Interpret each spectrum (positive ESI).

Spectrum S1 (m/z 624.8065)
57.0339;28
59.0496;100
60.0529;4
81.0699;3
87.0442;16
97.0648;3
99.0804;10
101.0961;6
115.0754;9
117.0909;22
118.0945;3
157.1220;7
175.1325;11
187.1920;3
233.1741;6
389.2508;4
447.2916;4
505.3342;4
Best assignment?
Low-mass fragments fit 157.1220 C9H17O2+, 117.0909 C6H13O2+, 115.0754 C6H11O2+, 101.0961 C6H13O+, 99.0804 C6H11O+, 87.0442 C4H7O2+, 59.0496 C3H7O+, 57.0339 C3H5O+. No formula scored well. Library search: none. tR 10.5 min.

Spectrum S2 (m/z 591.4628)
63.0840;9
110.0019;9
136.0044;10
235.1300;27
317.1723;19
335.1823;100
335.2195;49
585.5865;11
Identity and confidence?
Best ion formula, uncertain: C36H63O6+. Another ion of the same compound would help confirm this. tR 9.0 min.

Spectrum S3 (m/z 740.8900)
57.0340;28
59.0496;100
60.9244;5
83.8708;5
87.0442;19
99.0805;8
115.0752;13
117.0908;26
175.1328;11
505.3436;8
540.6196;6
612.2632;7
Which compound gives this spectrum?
Low-mass fragments fit 117.0908 C6H13O2+, 115.0752 C6H11O2+, 99.0805 C6H11O+, 87.0442 C4H7O2+, 59.0496 C3H7O+. No formula scored well. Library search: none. tR 10.5 min.

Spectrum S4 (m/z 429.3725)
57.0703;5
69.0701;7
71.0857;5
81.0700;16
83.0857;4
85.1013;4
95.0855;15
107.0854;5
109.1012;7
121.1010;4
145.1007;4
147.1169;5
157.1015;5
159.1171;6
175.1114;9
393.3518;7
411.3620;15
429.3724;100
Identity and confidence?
[M+H]+ of C29H48O2; a weak lead is CCC(CCC(C)C1CCC2C3C(=O)C=C4CC(O)CCC4(C)C3CCC12C)C(C)C or something close to it. Likely class: Steroids and steroid derivatives. Estimated probability 0.51. tR 9.3 min.
Annotated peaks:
  57.0703 C4H9+
  69.0701 C5H9+
  71.0857 C5H11+
  81.0700 C6H9+
  83.0857 C6H11+
  85.1013 C6H13+
  95.0855 C7H11+
  107.0854 C8H11+
  109.1012 C8H13+
  145.1007 C11H13+
  147.1169 C11H15+
  157.1015 C12H13+
  159.1171 C12H15+
  175.1114 C12H15O+
  393.3518 C29H45+ (2 H2O lost)
  411.3620 C29H47O+ (H2O lost)
  429.3724 precursor
Ranked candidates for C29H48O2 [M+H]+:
  CCC(CCC(C)C1CCC2C3C(=O)C=C4CC(O)CCC4(C)C3CCC12C)C(C)C, p=0.40
  Stigmastane-3,6-dione, CCC(CCC(C)C1CCC2C3CC(=O)C4CC(=O)CCC4(C)C3CCC12C)C(C)C, p=0.08
  CCC(CCC(C)C1CCC2C3C(C=O)=C4CC(O)CCC4(C)C3CCC12C)C(C)C, p=0.04
  CCC(CCC(C)C1CCC2C3C(=O)C(=O)C4CCCCC4(C)C3CCC12C)C(C)C, p=0.03
  something else, p=0.45

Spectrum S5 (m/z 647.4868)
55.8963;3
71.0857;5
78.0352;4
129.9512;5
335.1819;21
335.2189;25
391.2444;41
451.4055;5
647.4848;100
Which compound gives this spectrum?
Ion C37H68NaO7+, likely [M+Na]+ of C37H68O7; structure open. Likely class: Glycerolipids. A better scan would help confirm this. Estimated probability 0.75. tR 9.6 min.
Annotated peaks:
  71.0857 C5H11+
  335.1819 C17H28NaO5+
  335.2189 C18H32NaO4+
  391.2444 C21H36NaO5+
  647.4848 precursor

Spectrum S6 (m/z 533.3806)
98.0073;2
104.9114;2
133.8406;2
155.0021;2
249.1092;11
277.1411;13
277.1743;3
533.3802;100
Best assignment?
Best ion formula, uncertain: C30H54NaO6+. Estimated probability 0.63. tR 9.1 min.
Annotated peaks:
  249.1092 C12H18NaO4+
  277.1411 C14H22NaO4+
  533.3802 precursor

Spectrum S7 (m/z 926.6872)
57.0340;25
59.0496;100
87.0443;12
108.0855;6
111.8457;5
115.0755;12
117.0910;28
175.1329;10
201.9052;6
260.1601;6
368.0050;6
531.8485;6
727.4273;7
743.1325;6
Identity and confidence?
Low-mass fragments fit 117.0910 C6H13O2+, 115.0755 C6H11O2+, 87.0443 C4H7O2+, 59.0496 C3H7O+. No formula scored well. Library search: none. tR 10.5 min.

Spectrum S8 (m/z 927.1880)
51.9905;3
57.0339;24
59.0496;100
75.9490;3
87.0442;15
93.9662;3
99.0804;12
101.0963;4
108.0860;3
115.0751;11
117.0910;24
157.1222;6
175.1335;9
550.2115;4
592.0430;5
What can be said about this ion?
Low-mass fragments fit 157.1222 C9H17O2+, 117.0910 C6H13O2+, 115.0751 C6H11O2+, 99.0804 C6H11O+, 87.0442 C4H7O2+, 59.0496 C3H7O+, 57.0339 C3H5O+. No formula scored well. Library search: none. tR 10.5 min.

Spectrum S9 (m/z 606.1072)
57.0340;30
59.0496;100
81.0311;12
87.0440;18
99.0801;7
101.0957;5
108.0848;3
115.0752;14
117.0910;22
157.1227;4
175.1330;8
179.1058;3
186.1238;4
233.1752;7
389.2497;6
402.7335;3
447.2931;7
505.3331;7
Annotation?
Low-mass fragments fit 117.0910 C6H13O2+, 115.0752 C6H11O2+, 99.0801 C6H11O+, 87.0440 C4H7O2+, 59.0496 C3H7O+, 57.0340 C3H5O+. No formula scored well. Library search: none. tR 10.2 min.

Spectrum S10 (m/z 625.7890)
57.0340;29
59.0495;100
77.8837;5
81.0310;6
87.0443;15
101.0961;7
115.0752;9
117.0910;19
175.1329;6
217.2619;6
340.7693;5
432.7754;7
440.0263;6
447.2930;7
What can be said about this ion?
Low-mass fragments fit 117.0910 C6H13O2+, 115.0752 C6H11O2+, 101.0961 C6H13O+, 87.0443 C4H7O2+, 59.0495 C3H7O+, 57.0340 C3H5O+. No formula scored well. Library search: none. tR 10.4 min.

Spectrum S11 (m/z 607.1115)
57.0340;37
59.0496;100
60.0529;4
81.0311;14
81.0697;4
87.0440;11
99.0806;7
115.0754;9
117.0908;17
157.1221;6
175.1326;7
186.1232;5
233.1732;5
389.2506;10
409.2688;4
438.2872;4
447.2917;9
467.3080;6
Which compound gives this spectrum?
Low-mass fragments fit 157.1221 C9H17O2+, 117.0908 C6H13O2+, 115.0754 C6H11O2+, 99.0806 C6H11O+, 87.0440 C4H7O2+, 59.0496 C3H7O+, 57.0340 C3H5O+. No formula scored well. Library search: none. tR 10.2 min.

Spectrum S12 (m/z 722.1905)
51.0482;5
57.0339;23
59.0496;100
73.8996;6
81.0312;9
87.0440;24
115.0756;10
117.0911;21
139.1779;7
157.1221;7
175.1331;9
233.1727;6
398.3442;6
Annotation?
Tentative formulas, best first: C30H37NNaO18+ 0.70. The first would be C30H37NO18 as [M+Na]+. Under C30H37NNaO18+: peaks explained: 175.1331 C9H19O3+, 157.1221 C9H17O2+, 117.0911 C6H13O2+, 115.0756 C6H11O2+, 87.0440 C4H7O2+, 81.0312 C3H6NaO+, 59.0496 C3H7O+, 57.0339 C3H5O+. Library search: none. tR 10.0 min.

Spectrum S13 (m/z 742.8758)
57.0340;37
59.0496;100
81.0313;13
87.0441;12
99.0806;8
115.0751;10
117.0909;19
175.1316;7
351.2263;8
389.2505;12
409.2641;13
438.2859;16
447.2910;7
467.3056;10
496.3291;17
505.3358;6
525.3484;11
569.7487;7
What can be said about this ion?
Low-mass fragments fit 117.0909 C6H13O2+, 115.0751 C6H11O2+, 99.0806 C6H11O+, 87.0441 C4H7O2+, 59.0496 C3H7O+. No formula scored well. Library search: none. tR 10.5 min.

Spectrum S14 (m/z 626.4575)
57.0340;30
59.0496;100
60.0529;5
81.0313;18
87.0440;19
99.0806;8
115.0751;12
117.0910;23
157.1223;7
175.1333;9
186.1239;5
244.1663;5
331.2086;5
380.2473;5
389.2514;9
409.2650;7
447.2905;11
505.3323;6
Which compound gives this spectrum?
Low-mass fragments fit 157.1223 C9H17O2+, 117.0910 C6H13O2+, 115.0751 C6H11O2+, 99.0806 C6H11O+, 87.0440 C4H7O2+, 59.0496 C3H7O+. No formula scored well. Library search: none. tR 10.5 min.

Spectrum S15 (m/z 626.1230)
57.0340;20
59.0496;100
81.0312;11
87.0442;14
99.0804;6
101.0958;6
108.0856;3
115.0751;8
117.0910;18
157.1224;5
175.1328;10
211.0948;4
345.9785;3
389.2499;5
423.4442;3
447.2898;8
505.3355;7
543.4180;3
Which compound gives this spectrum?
Low-mass fragments fit 157.1224 C9H17O2+, 117.0910 C6H13O2+, 115.0751 C6H11O2+, 101.0958 C6H13O+, 99.0804 C6H11O+, 87.0442 C4H7O2+, 59.0496 C3H7O+. No formula scored well. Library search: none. tR 10.4 min.

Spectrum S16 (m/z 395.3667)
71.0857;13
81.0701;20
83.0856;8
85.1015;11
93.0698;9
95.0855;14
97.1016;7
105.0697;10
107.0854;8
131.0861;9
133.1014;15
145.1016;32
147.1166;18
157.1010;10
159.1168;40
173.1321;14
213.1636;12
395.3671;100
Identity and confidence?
Ion C29H47+, likely [M+H-2H2O]+ of C29H50O2; structure open. Likely class: Steroids and steroid derivatives. Estimated probability 0.84. tR 10.0 min.
Annotated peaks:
  71.0857 C5H11+
  81.0701 C6H9+
  83.0856 C6H11+
  85.1015 C6H13+
  93.0698 C7H9+
  95.0855 C7H11+
  97.1016 C7H13+
  105.0697 C8H9+
  107.0854 C8H11+
  131.0861 C10H11+
  133.1014 C10H13+
  145.1016 C11H13+
  147.1166 C11H15+
  157.1010 C12H13+
  159.1168 C12H15+
  173.1321 C13H17+
  213.1636 C16H21+ (C13H26 lost)
  395.3671 precursor

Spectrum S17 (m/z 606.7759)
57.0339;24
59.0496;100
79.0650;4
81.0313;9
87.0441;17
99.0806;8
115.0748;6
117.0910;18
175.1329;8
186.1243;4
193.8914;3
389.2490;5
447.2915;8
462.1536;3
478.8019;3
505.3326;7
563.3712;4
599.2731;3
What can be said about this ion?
Low-mass fragments fit 117.0910 C6H13O2+, 115.0748 C6H11O2+, 99.0806 C6H11O+, 87.0441 C4H7O2+, 59.0496 C3H7O+, 57.0339 C3H5O+. No formula scored well. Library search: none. tR 10.2 min.

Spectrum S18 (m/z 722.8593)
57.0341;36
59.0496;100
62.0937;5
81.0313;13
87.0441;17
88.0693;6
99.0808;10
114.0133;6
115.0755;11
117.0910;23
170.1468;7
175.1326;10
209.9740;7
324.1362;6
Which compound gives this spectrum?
Low-mass fragments fit 117.0910 C6H13O2+, 115.0755 C6H11O2+, 99.0808 C6H11O+, 87.0441 C4H7O2+, 59.0496 C3H7O+. No formula scored well. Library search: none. tR 10.0 min.

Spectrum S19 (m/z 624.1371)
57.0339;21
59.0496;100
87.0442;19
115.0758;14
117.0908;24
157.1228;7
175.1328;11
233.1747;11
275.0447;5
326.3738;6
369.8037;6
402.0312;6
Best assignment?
Low-mass fragments fit 117.0908 C6H13O2+, 87.0442 C4H7O2+, 59.0496 C3H7O+, 57.0339 C3H5O+. Tentative formulas, best first: C27H30NO14S+ 0.13. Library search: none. tR 10.5 min.

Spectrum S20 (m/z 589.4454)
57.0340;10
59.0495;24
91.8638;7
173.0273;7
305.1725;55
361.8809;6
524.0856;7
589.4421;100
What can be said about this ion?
Low-mass fragments fit 59.0495 C3H7O+, 57.0340 C3H5O+. No formula scored well. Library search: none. tR 9.9 min.

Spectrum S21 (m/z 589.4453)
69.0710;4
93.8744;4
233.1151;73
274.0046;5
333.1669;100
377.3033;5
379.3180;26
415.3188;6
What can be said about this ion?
Best ion formula, uncertain: C36H61O6+. A better scan would help confirm this. tR 9.0 min.

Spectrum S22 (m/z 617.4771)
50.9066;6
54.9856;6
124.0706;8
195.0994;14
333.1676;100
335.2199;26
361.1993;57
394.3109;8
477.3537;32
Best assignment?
Best ion formula, uncertain: C36H66NaO6+. A better scan would help confirm this. Estimated probability 0.54. tR 9.3 min.
Annotated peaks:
  195.0994 C9H16NaO3+
  333.1676 C17H26NaO5+
  335.2199 C18H32NaO4+
  361.1993 C19H30NaO5+
  477.3537 C27H50NaO5+ (C9H16O lost)

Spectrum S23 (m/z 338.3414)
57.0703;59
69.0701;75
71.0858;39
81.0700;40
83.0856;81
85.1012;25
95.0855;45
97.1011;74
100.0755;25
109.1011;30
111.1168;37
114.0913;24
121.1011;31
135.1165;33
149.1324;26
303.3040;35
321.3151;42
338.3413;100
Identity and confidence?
Ion C22H44NO+, likely [M+H]+ of C22H43NO; structure open. Likely class: Fatty Acyls. Estimated probability 0.95. tR 9.1 min.
Annotated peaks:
  57.0703 C4H9+
  69.0701 C5H9+
  71.0858 C5H11+
  81.0700 C6H9+
  83.0856 C6H11+
  85.1012 C6H13+
  95.0855 C7H11+
  97.1011 C7H13+
  100.0755 C5H10NO+
  109.1011 C8H13+
  111.1168 C8H15+
  114.0913 C6H12NO+
  135.1165 C10H15+
  149.1324 C11H17+ (C11H27NO lost)
  303.3040 C22H39+ (H2O + NH3 lost)
  321.3151 C22H41O+ (NH3 lost)
  338.3413 precursor

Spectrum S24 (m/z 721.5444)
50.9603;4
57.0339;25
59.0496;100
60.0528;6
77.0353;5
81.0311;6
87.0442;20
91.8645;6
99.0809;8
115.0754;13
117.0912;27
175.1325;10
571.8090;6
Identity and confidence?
Low-mass fragments fit 117.0912 C6H13O2+, 115.0754 C6H11O2+, 87.0442 C4H7O2+, 59.0496 C3H7O+, 57.0339 C3H5O+. Tentative formulas, best first: C39H77O11+ 0.42. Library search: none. tR 9.9 min.

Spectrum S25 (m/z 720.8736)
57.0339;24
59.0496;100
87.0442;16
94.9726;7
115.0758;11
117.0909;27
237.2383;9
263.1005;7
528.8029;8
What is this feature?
Low-mass fragments fit 117.0909 C6H13O2+, 87.0442 C4H7O2+, 59.0496 C3H7O+, 57.0339 C3H5O+. No formula scored well. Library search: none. tR 9.7 min.

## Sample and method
Source given for the study: environmental samples
MS platform: Q Exactive
Method: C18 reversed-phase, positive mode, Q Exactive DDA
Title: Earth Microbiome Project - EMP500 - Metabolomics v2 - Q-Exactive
